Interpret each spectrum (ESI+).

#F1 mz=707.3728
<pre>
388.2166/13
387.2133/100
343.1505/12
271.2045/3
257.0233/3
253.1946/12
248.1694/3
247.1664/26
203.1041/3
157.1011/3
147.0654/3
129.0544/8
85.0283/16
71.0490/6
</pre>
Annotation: Fragments with one fitting formula: 129.0544 C6H9O3+, 85.0283 C4H5O2+, 71.0490 C4H7O+. No confident formula. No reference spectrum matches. tR 272 s.

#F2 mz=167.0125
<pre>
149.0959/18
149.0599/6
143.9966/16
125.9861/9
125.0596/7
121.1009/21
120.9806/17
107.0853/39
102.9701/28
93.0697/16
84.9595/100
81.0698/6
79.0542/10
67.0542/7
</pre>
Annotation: Reads as inorganic or metal-containing ion. This scan alone may not settle the call. Confidence 0.78. tR 271 s.

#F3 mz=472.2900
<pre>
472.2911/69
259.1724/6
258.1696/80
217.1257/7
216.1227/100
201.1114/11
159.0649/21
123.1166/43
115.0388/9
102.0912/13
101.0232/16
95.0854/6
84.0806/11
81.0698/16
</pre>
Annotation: Best ion formula, uncertain: C24H42NO8+. This scan alone may not settle the call. Confidence 0.77. tR 271 s.

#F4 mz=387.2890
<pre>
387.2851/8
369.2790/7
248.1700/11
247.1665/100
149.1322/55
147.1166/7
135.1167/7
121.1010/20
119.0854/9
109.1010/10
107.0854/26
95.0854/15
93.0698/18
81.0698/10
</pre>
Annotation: Assigned ions: 149.1322 C11H17+, 121.1010 C9H13+, 107.0854 C8H11+, 95.0854 C7H11+, 93.0698 C7H9+, 81.0698 C6H9+. Best ion formula, uncertain: C25H39O3+. Confidence 0.86. tR 268 s.

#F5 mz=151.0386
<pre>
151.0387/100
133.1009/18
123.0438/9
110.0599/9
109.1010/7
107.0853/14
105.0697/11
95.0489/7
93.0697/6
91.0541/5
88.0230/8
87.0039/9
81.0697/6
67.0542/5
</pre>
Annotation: Losses from the precursor: CO to 123.0438. Composition C8H7O3+; not identified further. This scan alone may not settle the call. tR 271 s.

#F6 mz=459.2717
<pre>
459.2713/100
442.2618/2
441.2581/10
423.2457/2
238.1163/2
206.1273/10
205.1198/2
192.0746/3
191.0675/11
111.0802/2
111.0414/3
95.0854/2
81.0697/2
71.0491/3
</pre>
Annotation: Assigned ions: 191.0675 C9H12NaO3+, 111.0414 C4H8NaO2+, 71.0491 C4H7O+. Likely formula C25H40O6 ([M+Na]+, ion C25H40NaO6+). Confidence 0.82. tR 270 s.

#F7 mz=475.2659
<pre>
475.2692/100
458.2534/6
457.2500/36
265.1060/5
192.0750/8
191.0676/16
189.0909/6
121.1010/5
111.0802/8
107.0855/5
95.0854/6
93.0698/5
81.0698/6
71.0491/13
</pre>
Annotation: Best ion formula, uncertain: C27H39O7+. This scan alone may not settle the call. Confidence 0.83. tR 266 s.

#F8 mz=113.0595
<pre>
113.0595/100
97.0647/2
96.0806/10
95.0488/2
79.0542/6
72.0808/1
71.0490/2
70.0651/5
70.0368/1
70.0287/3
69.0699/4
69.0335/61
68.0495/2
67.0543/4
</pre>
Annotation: Main product ions: 69.0699 C5H9+, 69.0335 C4H5O+, 67.0543 C5H7+. Tentatively (Hydroxyethyl)methacrylate, C=C(C)C(=O)OCCO (C6H10O3, [M+H-H2O]+). Confidence 0.67. tR 266 s.
Ranked candidates for C6H10O3 [M+H-H2O]+: (Hydroxyethyl)methacrylate, C=C(C)C(=O)OCCO: 67%; something else: 33%

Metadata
Source: Alternaria
MS platform: Q Exactive
Preparation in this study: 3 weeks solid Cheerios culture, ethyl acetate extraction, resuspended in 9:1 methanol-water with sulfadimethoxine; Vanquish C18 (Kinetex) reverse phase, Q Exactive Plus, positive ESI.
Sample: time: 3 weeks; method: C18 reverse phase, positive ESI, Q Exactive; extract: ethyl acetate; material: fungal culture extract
Data set: Chemical and Genetic Fungal Diversity
